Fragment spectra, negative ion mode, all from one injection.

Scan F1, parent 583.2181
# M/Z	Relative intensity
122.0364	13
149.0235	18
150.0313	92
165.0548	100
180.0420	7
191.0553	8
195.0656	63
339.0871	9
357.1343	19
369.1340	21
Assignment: Fragments with one fitting formula: 150.0313 C6H4N3O2-, 122.0364 C5H4N3O-. CE 27.5.

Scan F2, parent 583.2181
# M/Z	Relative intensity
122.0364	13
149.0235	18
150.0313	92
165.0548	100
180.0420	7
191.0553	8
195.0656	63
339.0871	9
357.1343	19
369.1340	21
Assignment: Fragments with one fitting formula: 150.0313 C6H4N3O2-, 122.0364 C5H4N3O-. CE 27.5.

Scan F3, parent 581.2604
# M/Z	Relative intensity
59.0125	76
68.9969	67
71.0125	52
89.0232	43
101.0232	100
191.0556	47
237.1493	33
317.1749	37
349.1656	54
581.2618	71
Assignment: C29H41O12-; most likely C29H42O12 as [M-H]-. No structure assigned. CE 27.5.

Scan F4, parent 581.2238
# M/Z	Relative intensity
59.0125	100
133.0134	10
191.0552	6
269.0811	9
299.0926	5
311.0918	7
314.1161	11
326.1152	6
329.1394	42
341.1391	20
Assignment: Best ion formula, uncertain: C28H37O13-. The call may need more than this one scan. CE 27.5.

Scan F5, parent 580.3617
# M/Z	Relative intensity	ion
59.0125	22
78.9577	34
115.9196	5
152.9949	7
196.8941	7
224.0688	8
281.2484	100	C18H33O2-
282.2518	9
506.3248	63	C25H49NO7P- (loss of C3H6O2)
507.3280	9
Assignment: Tentatively the lipid LPC 18:1 (C26H52NO7P, [M+CH3COO]-). The call may need more than this one scan. CE 27.5.

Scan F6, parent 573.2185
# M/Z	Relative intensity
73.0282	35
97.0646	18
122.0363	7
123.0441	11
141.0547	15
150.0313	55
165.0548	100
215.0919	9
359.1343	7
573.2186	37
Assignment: Fragments with one fitting formula: 150.0313 C6H4N3O2-, 122.0363 C5H4N3O-. CE 27.5.

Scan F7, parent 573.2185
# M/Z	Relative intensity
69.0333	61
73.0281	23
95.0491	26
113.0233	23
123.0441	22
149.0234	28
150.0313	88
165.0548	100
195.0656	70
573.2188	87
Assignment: Fragments with one fitting formula: 150.0313 C6H4N3O2-. CE 27.5.

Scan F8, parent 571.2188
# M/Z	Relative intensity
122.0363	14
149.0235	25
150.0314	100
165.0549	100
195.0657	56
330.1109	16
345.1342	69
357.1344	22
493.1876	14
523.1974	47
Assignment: Fragments with one fitting formula: 150.0314 C6H4N3O2-, 122.0363 C5H4N3O-. CE 27.5.

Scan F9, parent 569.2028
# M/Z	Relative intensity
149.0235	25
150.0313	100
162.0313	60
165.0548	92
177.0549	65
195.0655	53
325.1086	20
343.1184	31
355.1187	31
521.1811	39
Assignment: Fragments with one fitting formula: 150.0313 C6H4N3O2-. CE 27.5.

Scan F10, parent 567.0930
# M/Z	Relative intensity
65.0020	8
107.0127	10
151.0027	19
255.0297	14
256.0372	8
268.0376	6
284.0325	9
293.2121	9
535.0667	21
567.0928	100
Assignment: C31H19O11-; most likely C31H20O11 as [M-H]-. No structure assigned. CE 27.5.

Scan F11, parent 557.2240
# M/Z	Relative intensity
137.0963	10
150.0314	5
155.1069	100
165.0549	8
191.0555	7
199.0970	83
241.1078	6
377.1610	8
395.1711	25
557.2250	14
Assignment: Losses from the precursor: C6H10O5 to 395.1711. Fragments with one fitting formula: 150.0314 C6H4N3O2-. CE 27.5.

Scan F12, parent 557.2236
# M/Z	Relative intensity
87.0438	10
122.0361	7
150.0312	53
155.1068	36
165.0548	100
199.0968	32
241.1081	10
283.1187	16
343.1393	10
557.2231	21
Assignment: Fragments with one fitting formula: 150.0312 C6H4N3O2-, 122.0361 C5H4N3O-. CE 27.5.

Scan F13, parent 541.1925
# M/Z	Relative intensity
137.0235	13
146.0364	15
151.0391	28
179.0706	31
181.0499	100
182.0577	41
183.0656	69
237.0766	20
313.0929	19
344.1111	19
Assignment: No confident match or formula. CE 27.5.

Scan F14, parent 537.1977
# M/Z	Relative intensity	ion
109.0283	13
191.0551	18
279.0659	10
297.1129	13	C18H17O4-
312.1003	16	C18H16O5-•
327.1234	100	C19H19O5-
328.1268	10
345.1342	10	C19H21O6-
357.1344	17	C20H21O6-
375.1446	12	C20H23O7-
Assignment: C26H33O12-; most likely C26H34O12 as [M-H]-. No structure assigned. Likely class: Lignan glycosides. CE 27.5.
Structure candidates for C26H34O12 [M-H]-, most likely first: COc1cc(C(O)C2COC(c3ccc(OC4OC(CO)C(O)C(O)C4O)c(OC)c3)C2CO)ccc1O: 8%; Olivil 4'-O-glucoside, COc1cc(C2OCC(O)(Cc3ccc(OC4OC(CO)C(O)C(O)C4O)c(OC)c3)C2CO)ccc1O: 3%; other: 89%

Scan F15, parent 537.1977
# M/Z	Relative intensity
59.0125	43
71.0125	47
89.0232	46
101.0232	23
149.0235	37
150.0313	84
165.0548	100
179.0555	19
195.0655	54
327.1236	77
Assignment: Fragments with one fitting formula: 150.0313 C6H4N3O2-. CE 27.5.

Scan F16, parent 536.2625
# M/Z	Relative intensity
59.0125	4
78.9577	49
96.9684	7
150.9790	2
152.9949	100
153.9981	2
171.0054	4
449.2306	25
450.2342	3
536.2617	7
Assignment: Composition C24H43NO10P-; not identified further. CE 27.5.

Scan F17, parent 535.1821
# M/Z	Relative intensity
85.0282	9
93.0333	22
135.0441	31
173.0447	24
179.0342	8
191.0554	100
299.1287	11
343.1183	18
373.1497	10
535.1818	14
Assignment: C26H31O12-; most likely C26H32O12 as [M-H]-. No structure assigned. CE 27.5.

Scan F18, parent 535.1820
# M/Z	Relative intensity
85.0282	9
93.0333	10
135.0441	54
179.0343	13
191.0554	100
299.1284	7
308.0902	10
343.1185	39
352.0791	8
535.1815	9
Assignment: Best ion formula, uncertain: C26H31O12-. CE 27.5.

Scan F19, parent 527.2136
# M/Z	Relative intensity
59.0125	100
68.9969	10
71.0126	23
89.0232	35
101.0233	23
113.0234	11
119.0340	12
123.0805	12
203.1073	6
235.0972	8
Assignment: Composition C25H35O12-; not identified further. CE 27.5.

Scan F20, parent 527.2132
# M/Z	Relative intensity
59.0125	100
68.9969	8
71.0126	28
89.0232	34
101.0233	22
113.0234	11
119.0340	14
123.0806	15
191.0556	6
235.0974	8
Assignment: Composition C25H35O12-; not identified further. CE 27.5.

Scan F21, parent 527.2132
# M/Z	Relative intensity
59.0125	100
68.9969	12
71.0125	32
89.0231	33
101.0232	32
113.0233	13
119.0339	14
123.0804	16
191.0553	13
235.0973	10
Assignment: Composition C25H35O12-; not identified further. CE 27.5.

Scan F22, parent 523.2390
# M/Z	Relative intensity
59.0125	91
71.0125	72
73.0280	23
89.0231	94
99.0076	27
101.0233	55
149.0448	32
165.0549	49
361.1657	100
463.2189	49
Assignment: Losses from the precursor: C2H4O2 to 463.2189. CE 27.5.

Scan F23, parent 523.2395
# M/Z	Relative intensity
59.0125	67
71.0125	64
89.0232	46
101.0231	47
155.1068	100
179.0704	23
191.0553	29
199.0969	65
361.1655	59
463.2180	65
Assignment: Composition C23H39O13-; not identified further. CE 27.5.

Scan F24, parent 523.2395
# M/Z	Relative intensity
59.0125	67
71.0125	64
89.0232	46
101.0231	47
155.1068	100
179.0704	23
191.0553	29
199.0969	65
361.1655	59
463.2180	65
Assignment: Composition C23H39O13-; not identified further. CE 27.5.

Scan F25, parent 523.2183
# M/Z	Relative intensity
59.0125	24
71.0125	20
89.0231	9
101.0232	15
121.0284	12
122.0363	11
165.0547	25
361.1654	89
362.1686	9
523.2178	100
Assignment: Losses from the precursor: C6H10O5 to 361.1654. Fragments with one fitting formula: 122.0363 C5H4N3O-. CE 27.5.

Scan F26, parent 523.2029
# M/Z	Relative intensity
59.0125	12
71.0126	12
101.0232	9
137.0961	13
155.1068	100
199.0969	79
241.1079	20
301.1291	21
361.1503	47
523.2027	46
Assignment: Losses from the precursor: C6H10O5 to 361.1503, C12H20O10 to 199.0969. CE 27.5.

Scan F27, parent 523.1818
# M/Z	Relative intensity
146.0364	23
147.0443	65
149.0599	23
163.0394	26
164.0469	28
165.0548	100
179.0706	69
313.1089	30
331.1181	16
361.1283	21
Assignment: No annotation. CE 27.5.

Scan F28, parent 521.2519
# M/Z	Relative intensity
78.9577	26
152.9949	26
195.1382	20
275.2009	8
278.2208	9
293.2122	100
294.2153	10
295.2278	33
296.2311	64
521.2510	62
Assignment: Unassigned. CE 27.5.

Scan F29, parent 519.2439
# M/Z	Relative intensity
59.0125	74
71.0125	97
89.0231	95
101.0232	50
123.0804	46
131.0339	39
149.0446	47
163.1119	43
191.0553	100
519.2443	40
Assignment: Best ion formula, uncertain: C24H39O12-. The call may need more than this one scan. CE 27.5.

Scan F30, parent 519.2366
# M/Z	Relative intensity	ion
78.9577	11
152.9948	14
165.1275	24
191.0554	12
245.0431	3
247.2064	12	C17H27O-
273.1864	6	C18H25O2-
291.1965	100	C18H27O3-
292.1999	9
519.2363	42	C24H40O10P- (precursor)
Assignment: Best ion formula, uncertain: C24H40O10P-. CE 27.5.

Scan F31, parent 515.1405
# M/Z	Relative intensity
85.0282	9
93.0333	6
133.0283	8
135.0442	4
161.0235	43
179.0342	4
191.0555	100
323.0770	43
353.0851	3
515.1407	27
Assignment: Best ion formula, uncertain: C22H27O14-. The call may need more than this one scan. CE 27.5.

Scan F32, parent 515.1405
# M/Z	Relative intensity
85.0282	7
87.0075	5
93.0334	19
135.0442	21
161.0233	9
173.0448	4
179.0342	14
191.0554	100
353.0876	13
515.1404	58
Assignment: Best ion formula, uncertain: C22H27O14-. The call may need more than this one scan. CE 27.5.

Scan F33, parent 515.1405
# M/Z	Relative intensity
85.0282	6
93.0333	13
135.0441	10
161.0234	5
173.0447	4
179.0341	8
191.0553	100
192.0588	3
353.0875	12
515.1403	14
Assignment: Best ion formula, uncertain: C22H27O14-. The call may need more than this one scan. CE 27.5.

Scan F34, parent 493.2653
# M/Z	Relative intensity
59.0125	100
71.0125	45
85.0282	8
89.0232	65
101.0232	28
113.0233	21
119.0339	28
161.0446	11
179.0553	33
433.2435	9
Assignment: Best ion formula, uncertain: C23H41O11-. The call may need more than this one scan. CE 27.5.

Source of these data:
Organism listed for the study: Lonicera japonica
MS platform: Q Exactive
Project: Reference metabolome of Lonicera japonica, several tissues, redundant spectra removed
